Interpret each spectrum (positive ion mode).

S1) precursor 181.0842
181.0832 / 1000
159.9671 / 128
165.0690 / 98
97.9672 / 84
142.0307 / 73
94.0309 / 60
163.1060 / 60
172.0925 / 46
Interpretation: Ion formula probably C8H14NaO3+. This scan alone may not settle the call. Retention time: 1.0 min.

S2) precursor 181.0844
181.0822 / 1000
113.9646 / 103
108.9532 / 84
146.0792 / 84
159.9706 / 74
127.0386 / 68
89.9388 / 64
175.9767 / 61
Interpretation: Ion formula probably C8H14NaO3+. This scan alone may not settle the call. Retention time: 1.0 min.

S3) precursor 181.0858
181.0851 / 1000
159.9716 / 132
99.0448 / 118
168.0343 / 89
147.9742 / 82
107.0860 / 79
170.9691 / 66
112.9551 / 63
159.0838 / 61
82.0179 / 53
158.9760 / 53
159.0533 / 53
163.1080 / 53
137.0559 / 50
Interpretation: Ion formula probably C10H13O3+. This scan alone may not settle the call. Retention time: 1.1 min.
